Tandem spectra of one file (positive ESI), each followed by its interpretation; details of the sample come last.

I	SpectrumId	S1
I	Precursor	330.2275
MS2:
Mz 330.228 Int 999 [C17H32NO5+ (precursor)]
Mz 288.968 Int 23
Mz 274.039 Int 38
Mz 271.154 Int 57 [C14H23O5+ loss of C3H9N]
Mz 265.903 Int 41
Mz 207.007 Int 37
Mz 127.111 Int 120 [C8H15O+]
Mz 109.100 Int 124 [C8H13+]
Mz 85.028 Int 24 [C4H5O2+]
Mz 60.080 Int 34 [C3H10N+]
Call: Ion formula probably C17H32NO5+. Estimated probability 0.57. CE 20.

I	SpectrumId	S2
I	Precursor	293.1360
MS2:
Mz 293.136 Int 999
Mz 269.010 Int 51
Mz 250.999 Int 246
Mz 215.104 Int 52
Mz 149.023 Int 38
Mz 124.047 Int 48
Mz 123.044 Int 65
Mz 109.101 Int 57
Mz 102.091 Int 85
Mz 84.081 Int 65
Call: Low-mass fragments fit 123.044 C7H7O2+, 109.101 C8H13+, 102.091 C5H12NO+, 84.081 C5H10N+. Commonly read as 84.081 (lysine or pipecolate immonium), though other structures fit. Formula: undetermined. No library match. CE 30.

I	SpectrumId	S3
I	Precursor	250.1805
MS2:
Mz 232.098 Int 42
Mz 227.926 Int 70
Mz 227.077 Int 38
Mz 227.059 Int 68
Mz 227.022 Int 40
Mz 226.928 Int 78
Mz 209.066 Int 43
Mz 204.102 Int 47
Mz 194.126 Int 43
Mz 58.065 Int 999 [C3H8N+ loss of C12H16O2]
Call: Tentatively N,O-Desmethyltramadol, CN(C)CC1CCCCC1(O)c1cccc(O)c1 (C15H23NO2, [M+H]+). Estimated probability 0.70. CE 30.
Chance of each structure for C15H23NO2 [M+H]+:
  N,O-Desmethyltramadol, CN(C)CC1CCCCC1(O)c1cccc(O)c1, p=70%
  something else, p=30%

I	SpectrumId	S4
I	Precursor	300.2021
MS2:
Mz 241.016 Int 53
Mz 199.076 Int 137
Mz 199.005 Int 65
Mz 167.070 Int 54
Mz 133.086 Int 123 [C6H13O3+ loss of C6H17NO4]
Mz 97.065 Int 75 [C6H9O+]
Mz 89.060 Int 999 [C4H9O2+]
Mz 87.044 Int 50 [C4H7O2+]
Mz 85.028 Int 86 [C4H5O2+]
Mz 84.960 Int 65
Call: Tentatively Hexaethylene glycol, OCCOCCOCCOCCOCCOCCO (C12H26O7, [M+NH4]+). Class: Organooxygen compounds. Estimated probability 0.62. CE 40.
Chance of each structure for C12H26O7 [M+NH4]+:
  Hexaethylene glycol, OCCOCCOCCOCCOCCOCCO, p=62%
  something else, p=38%

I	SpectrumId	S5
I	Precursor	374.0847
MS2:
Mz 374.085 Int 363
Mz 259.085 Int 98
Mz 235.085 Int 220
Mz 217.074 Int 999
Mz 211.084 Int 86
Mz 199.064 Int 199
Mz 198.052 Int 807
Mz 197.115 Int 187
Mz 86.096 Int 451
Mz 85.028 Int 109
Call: Losses from the precursor: C6H8O6 to 198.052. Low-mass fragments fit 86.096 C5H12N+, 85.028 C4H5O2+. Commonly read as 86.096 (leucine or isoleucine immonium), though other structures fit. Formula: undetermined. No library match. CE 30.

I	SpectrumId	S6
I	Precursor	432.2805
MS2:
Mz 432.280 Int 717 [C18H42NO10+ (precursor)]
Mz 415.254 Int 999 [C18H39O10+ loss of NH3]
Mz 133.086 Int 47 [C6H13O3+ (piece *CCOCCOCCO)]
Call: Likely Nonaethylene glycol, OCCOCCOCCOCCOCCOCCOCCOCCOCCO (C18H38O10, [M+NH4]+). Class: Organooxygen compounds. A better scan would help confirm this. Estimated probability 0.71. CE 10.
Chance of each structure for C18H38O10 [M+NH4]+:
  Nonaethylene glycol, OCCOCCOCCOCCOCCOCCOCCOCCOCCO, p=71%
  something else, p=29%

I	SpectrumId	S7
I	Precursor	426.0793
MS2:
Mz 426.079 Int 66 [C17H20N3O6S2+ (precursor)]
Mz 346.122 Int 999 [C17H20N3O3S+ loss of SO3]
Mz 313.142 Int 44
Mz 182.064 Int 153 [C9H12NOS+]
Mz 168.102 Int 35
Mz 165.066 Int 49 [C8H9N2O2+]
Mz 151.099 Int 36
Call: C17H20N3O6S2+; most likely C17H19N3O6S2 as [M+H]+. No structure assigned. Estimated probability 0.81. CE 25.

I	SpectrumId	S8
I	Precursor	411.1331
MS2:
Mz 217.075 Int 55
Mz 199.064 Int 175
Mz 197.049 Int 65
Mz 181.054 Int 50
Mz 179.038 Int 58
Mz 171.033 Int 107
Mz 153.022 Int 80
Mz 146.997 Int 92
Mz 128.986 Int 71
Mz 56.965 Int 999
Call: Likely calcium adduct ion: CaC18H27O8+. Estimated probability 0.55. CE 80.

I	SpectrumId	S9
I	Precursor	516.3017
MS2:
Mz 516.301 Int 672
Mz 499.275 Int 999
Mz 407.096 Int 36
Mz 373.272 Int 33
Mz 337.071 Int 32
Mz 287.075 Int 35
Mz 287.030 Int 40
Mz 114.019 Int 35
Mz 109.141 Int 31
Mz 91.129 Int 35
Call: Losses from the precursor: NH3 to 499.275. Formula: undetermined. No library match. CE 10.

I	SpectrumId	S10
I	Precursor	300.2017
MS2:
Mz 259.026 Int 192
Mz 241.016 Int 279
Mz 215.036 Int 251
Mz 197.026 Int 126
Mz 196.018 Int 67
Mz 176.985 Int 66
Mz 150.980 Int 89
Mz 133.086 Int 437 [C6H13O3+ loss of C6H17NO4]
Mz 132.969 Int 68
Mz 89.060 Int 999 [C4H9O2+]
Call: Tentatively Hexaethylene glycol, OCCOCCOCCOCCOCCOCCO (C12H26O7, [M+NH4]+). A better scan would help confirm this. Estimated probability 0.52. CE 30.
Chance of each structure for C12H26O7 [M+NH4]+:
  Hexaethylene glycol, OCCOCCOCCOCCOCCOCCO, p=52%
  something else, p=48%

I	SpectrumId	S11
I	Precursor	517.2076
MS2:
Mz 517.208 Int 999 [C27H33O10+ (precursor)]
Mz 457.085 Int 17
Mz 437.148 Int 30
Mz 341.175 Int 472 [C21H25O4+ loss of C6H8O6]
Mz 341.151 Int 20
Mz 323.164 Int 46 [C21H23O3+ loss of C6H10O7]
Call: Ion formula probably C27H33O10+. Estimated probability 0.70. CE 10.

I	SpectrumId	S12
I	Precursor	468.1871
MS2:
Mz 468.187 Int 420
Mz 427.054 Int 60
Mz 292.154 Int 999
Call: Losses from the precursor: C6H8O6 to 292.154. Candidate ion formulas, none certain: C22H30NO10+ 0.19. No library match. CE 10.

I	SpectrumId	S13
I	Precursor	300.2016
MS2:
Mz 241.016 Int 56
Mz 210.044 Int 37
Mz 199.005 Int 49
Mz 150.980 Int 45
Mz 133.086 Int 139 [C6H13O3+ loss of C6H17NO4]
Mz 132.969 Int 37
Mz 89.060 Int 999 [C4H9O2+]
Mz 87.044 Int 34
Call: Tentatively Hexaethylene glycol, OCCOCCOCCOCCOCCOCCO (C12H26O7, [M+NH4]+). A better scan would help confirm this. Estimated probability 0.53. CE 40.
Chance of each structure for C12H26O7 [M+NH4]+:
  Hexaethylene glycol, OCCOCCOCCOCCOCCOCCO, p=53%
  something else, p=47%

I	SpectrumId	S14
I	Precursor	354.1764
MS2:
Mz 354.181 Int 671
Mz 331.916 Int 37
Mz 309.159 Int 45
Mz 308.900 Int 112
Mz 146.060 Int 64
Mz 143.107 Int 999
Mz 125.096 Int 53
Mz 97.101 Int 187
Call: Candidate ion formulas, none certain: C14H28NO9+ 0.73. Under C14H28NO9+: peaks explained: 143.107 C8H15O2+, 125.096 C8H13O+, 97.101 C7H13+. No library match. CE 20.

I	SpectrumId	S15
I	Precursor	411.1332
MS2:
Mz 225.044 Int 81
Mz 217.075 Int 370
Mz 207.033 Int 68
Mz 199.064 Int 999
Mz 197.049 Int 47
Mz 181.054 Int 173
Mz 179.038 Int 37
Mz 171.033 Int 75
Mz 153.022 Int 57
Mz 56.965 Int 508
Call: Likely calcium adduct ion: CaC18H27O8+. Estimated probability 0.55. CE 60.

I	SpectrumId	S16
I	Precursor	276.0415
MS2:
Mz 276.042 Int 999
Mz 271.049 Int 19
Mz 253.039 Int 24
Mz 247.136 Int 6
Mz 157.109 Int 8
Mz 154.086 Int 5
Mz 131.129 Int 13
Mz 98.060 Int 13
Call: Formula: undetermined. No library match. CE 20.

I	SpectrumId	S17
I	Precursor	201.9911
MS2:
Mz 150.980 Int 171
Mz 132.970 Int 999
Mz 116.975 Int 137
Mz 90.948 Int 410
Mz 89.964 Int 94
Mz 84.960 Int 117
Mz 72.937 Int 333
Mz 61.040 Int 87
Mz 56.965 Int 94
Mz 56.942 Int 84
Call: Reads as inorganic or metal-containing ion. Estimated probability 0.80. CE 50.

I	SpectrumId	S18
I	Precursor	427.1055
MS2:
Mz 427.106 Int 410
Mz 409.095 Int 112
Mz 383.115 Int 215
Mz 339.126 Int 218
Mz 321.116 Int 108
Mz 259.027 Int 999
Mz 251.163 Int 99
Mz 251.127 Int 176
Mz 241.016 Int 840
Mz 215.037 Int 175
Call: Losses from the precursor: H2O to 409.095, CO2 to 383.115. Formula: undetermined. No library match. CE 20.

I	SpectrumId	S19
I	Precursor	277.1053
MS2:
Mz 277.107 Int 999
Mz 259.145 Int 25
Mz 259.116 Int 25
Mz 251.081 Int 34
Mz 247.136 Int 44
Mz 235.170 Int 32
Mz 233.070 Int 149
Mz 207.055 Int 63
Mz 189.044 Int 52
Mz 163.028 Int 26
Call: Formula: undetermined. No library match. CE 20.

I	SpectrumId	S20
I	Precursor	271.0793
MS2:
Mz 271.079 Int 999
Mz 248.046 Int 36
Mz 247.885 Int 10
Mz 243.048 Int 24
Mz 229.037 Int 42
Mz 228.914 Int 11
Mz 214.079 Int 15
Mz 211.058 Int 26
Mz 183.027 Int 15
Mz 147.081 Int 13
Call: C10H16NaO7+; most likely C10H16O7 as [M+Na]+. No structure assigned. CE 25.

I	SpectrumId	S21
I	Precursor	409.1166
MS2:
Mz 409.116 Int 999 [C19H22ClN2O6+ (precursor)]
Mz 392.090 Int 66 [C19H19ClNO6+ loss of NH3]
Mz 366.074 Int 288 [C17H17ClNO6+ loss of C2H5N]
Mz 348.064 Int 219 [C17H15ClNO5+ loss of C2H7NO]
Mz 330.053 Int 11
Mz 320.032 Int 207 [C15H11ClNO5+ loss of C4H11NO]
Mz 302.022 Int 180
Mz 233.080 Int 12
Call: C19H22ClN2O6+; most likely C19H21ClN2O6 as [M+H]+. No structure assigned. Estimated probability 0.76. CE 20.

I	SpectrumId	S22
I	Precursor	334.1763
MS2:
Mz 334.177 Int 999 [C17H24N3O4+ (precursor)]
Mz 316.165 Int 115 [C17H22N3O3+ loss of H2O]
Mz 293.921 Int 110
Mz 293.108 Int 40
Mz 293.031 Int 42
Mz 272.175 Int 41
Mz 235.048 Int 43
Mz 221.092 Int 501 [C11H13N2O3+ loss of C6H11NO]
Mz 130.065 Int 79 [C9H8N+]
Mz 85.908 Int 39
Call: Ion formula probably C17H24N3O4+. Estimated probability 0.65. CE 10.

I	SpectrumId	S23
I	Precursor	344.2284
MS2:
Mz 169.086 Int 83 [C9H13O3+ loss of C5H21NO5]
Mz 137.096 Int 94 [C9H13O+]
Mz 119.086 Int 64 [C9H11+]
Mz 95.086 Int 77 [C7H11+]
Mz 89.060 Int 999 [C4H9O2+]
Mz 88.039 Int 171
Mz 87.044 Int 67 [C4H7O2+]
Mz 85.029 Int 450 [C4H5O2+]
Mz 84.960 Int 63
Mz 56.965 Int 76
Call: Tentatively heptaethylene glycol, OCCOCCOCCOCCOCCOCCOCCO (C14H30O8, [M+NH4]+). Class: Organooxygen compounds. Estimated probability 0.61. CE 50.
Chance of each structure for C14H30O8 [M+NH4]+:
  heptaethylene glycol, OCCOCCOCCOCCOCCOCCOCCO, p=61%
  something else, p=39%

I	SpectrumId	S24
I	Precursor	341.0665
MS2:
Mz 341.067 Int 245 [C11H21N2O4S3+ (precursor)]
Mz 318.051 Int 55
Mz 300.042 Int 37
Mz 299.079 Int 35
Mz 221.990 Int 129 [C6H8NO4S2+ loss of C5H13NS]
Mz 194.013 Int 91 [C6H12NS3+ loss of C5H9NO4]
Mz 179.979 Int 73 [C4H6NO3S2+ loss of C7H15NOS]
Mz 130.050 Int 999 [C5H8NO3+]
Mz 114.037 Int 60 [C5H8NS+]
Mz 103.058 Int 77 [C5H11S+]
Call: Tentatively Thujan-3-ol, CC(=O)NC(CSC(S)=NCCCC[S+](C)[O-])C(=O)O (C11H20N2O4S3, [M+H]+). Estimated probability 0.61. CE 10.
Chance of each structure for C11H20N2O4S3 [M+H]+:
  Thujan-3-ol, CC(=O)NC(CSC(S)=NCCCC[S+](C)[O-])C(=O)O, p=61%
  something else, p=39%

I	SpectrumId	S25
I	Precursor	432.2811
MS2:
Mz 257.081 Int 155
Mz 163.039 Int 111 [C9H7O3+]
Mz 137.060 Int 96 [C8H9O2+]
Mz 133.086 Int 302 [C6H13O3+]
Mz 130.087 Int 41 [C6H12NO2+]
Mz 123.044 Int 160 [C7H7O2+]
Mz 89.060 Int 999 [C4H9O2+]
Mz 87.044 Int 69 [C4H7O2+]
Mz 86.032 Int 62
Mz 85.029 Int 243 [C4H5O2+]
Call: Ion formula probably C18H42NO10+. Estimated probability 0.75. CE 40.

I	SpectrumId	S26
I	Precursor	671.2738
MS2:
Mz 495.241 Int 999 [C20H40NaO12+ loss of C6H8O6]
Call: Ion formula probably C26H48NaO18+. This ion alone may not settle the call. Estimated probability 0.72. CE 30.

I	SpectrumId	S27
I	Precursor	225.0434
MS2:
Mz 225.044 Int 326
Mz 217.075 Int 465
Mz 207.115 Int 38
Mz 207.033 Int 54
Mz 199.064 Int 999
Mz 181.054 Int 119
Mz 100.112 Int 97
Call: Losses from the precursor: CO2 to 181.054. Formula: undetermined. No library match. CE 20.

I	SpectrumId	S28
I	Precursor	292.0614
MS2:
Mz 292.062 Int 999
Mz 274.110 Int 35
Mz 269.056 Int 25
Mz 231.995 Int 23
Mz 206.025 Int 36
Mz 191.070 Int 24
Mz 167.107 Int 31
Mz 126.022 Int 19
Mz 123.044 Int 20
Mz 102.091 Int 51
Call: Low-mass fragments fit 123.044 C7H7O2+, 102.091 C5H12NO+. Formula: undetermined. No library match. CE 20.

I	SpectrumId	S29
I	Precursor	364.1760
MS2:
Mz 364.176 Int 999 [C19H26NO6+ (precursor)]
Mz 305.102 Int 42 [C16H17O6+ loss of C3H9N]
Mz 236.001 Int 39
Mz 221.081 Int 177 [C12H13O4+ loss of C7H13NO2]
Mz 214.144 Int 77 [C11H20NO3+ loss of C8H6O3]
Mz 203.070 Int 160 [C12H11O3+ loss of C7H15NO3]
Mz 196.133 Int 979 [C11H18NO2+ loss of C8H8O4]
Mz 185.060 Int 91 [C12H9O2+ loss of C7H17NO4]
Mz 159.044 Int 44 [C10H7O2+]
Mz 151.039 Int 129 [C8H7O3+]
Call: Ion formula probably C19H26NO6+. Estimated probability 0.87. CE 25.

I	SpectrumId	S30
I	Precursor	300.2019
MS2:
Mz 241.016 Int 113
Mz 199.005 Int 131
Mz 180.995 Int 73
Mz 178.227 Int 103
Mz 154.979 Int 51
Mz 141.000 Int 100
Mz 133.086 Int 133 [C6H13O3+ loss of C6H17NO4]
Mz 132.969 Int 142
Mz 124.076 Int 63
Mz 89.060 Int 999 [C4H9O2+]
Call: Tentatively Hexaethylene glycol, OCCOCCOCCOCCOCCOCCO (C12H26O7, [M+NH4]+). Class: Organooxygen compounds. Estimated probability 0.57. CE 40.
Chance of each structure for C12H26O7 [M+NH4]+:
  Hexaethylene glycol, OCCOCCOCCOCCOCCOCCO, p=57%
  something else, p=43%

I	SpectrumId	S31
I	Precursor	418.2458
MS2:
Mz 418.245 Int 999 [C21H32N5O4+ (precursor)]
Mz 189.091 Int 27 [C12H13O2+]
Mz 178.226 Int 6
Call: C21H32N5O4+; most likely C21H31N5O4 as [M+H]+. No structure assigned. Class: Diazinanes. A better scan would help confirm this. Estimated probability 0.92. CE 10.
Chance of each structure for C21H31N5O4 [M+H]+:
  O=C1CC2(CCCC2)C(O)C(=O)N1CCCCN1CCN(c2ncc(O)cn2)CC1, p=35%
  O=C1CC2(CCCC2)C(C(=O)NCCCCN2CCN(c3ncc(O)cn3)CC2)O1 (in silico), p=6%
  something else, p=59%

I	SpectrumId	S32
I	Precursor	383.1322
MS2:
Mz 383.132 Int 999 [C16H24NaO9+ (precursor)]
Mz 365.379 Int 13
Mz 360.827 Int 16
Mz 359.910 Int 22
Mz 359.825 Int 26
Mz 269.103 Int 29 [C13H17O6+ loss of C3H7NaO3]
Mz 207.100 Int 406 [C10H16NaO3+ loss of C6H8O6]
Mz 199.022 Int 35 [C6H8NaO6+ loss of C10H16O3]
Mz 178.228 Int 36
Mz 176.078 Int 13
Call: C16H24NaO9+; most likely C16H24O9 as [M+Na]+. No structure assigned. A better scan would help confirm this. Estimated probability 0.87. CE 10.

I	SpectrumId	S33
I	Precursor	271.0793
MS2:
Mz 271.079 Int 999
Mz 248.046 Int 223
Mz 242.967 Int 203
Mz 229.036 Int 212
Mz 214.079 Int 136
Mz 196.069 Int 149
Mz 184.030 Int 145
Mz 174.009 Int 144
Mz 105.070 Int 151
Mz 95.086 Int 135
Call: Ion formula C10H16NaO7+; adduct and structure open. A better scan would help confirm this. CE 30.

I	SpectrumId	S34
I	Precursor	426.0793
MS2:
Mz 346.122 Int 246 [C17H20N3O3S+ loss of SO3]
Mz 313.142 Int 163 [C17H19N3O3+•]
Mz 298.119 Int 37
Mz 182.064 Int 999 [C9H12NOS+]
Mz 168.102 Int 348 [C9H14NO2+]
Mz 165.066 Int 435 [C8H9N2O2+]
Mz 151.099 Int 365 [C9H13NO+•]
Mz 150.091 Int 112 [C9H12NO+]
Mz 136.076 Int 132 [C8H10NO+]
Mz 120.081 Int 198 [C8H10N+]
Call: C17H20N3O6S2+; most likely C17H19N3O6S2 as [M+H]+. No structure assigned. Estimated probability 0.73. CE 40.

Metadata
Source given for the study: Homo sapiens
Title: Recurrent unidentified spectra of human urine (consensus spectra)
